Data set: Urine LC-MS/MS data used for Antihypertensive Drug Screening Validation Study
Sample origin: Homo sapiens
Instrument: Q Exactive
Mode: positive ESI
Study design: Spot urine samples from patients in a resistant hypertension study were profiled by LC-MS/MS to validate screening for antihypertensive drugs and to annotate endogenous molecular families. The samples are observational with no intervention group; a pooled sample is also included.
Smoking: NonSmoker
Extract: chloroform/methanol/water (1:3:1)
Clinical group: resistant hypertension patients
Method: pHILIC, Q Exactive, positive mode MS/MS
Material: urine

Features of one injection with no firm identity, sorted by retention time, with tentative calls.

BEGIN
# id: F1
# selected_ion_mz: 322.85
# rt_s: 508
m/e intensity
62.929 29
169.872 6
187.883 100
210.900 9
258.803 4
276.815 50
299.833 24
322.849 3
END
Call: Reads as inorganic or metal-containing ion.

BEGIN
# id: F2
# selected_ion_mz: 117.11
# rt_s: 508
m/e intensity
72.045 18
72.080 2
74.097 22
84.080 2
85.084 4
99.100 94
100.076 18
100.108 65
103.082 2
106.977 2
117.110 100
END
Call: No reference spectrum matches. No confident formula.

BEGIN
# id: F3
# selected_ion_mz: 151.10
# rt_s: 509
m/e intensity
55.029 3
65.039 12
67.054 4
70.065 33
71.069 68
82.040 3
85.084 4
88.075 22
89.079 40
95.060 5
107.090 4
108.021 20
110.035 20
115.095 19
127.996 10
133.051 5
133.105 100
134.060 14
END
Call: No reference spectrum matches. No confident formula.

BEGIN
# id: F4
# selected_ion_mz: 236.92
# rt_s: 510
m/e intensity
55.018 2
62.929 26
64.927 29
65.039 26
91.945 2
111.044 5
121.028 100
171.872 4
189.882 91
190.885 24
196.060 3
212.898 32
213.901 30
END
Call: Reads as inorganic or metal-containing ion.

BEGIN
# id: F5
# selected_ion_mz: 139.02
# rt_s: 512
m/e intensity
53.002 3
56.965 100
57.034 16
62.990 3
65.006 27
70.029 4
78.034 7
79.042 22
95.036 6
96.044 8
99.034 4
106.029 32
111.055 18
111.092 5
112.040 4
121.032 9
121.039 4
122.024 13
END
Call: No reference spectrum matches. No confident formula. Low-mass fragments fit 78.034 C5H4N+.

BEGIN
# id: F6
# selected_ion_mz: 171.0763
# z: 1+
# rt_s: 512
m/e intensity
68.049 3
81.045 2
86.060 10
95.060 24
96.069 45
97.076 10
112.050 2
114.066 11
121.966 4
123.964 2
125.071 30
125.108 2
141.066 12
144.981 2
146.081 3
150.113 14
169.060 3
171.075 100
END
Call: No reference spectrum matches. No confident formula. Low-mass fragments fit 141.066 C6H9N2O2+, 125.071 C6H9N2O+, 114.066 C4H8N3O+, 97.076 C5H9N2+, 95.060 C5H7N2+, 86.060 C4H8NO+, 81.045 C4H5N2+, 68.049 C4H6N+.

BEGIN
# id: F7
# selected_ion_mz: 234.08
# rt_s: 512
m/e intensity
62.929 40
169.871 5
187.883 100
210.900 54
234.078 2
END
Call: Reads as inorganic or metal-containing ion.

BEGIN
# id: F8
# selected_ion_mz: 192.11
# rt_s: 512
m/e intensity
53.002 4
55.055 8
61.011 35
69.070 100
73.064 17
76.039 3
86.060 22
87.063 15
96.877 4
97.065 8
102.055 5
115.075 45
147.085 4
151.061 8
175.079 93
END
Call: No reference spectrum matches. No confident formula. Low-mass fragments fit 115.075 C6H11O2+, 97.065 C6H9O+, 86.060 C4H8NO+, 73.064 C4H9O+, 69.070 C5H9+, 55.055 C4H7+.
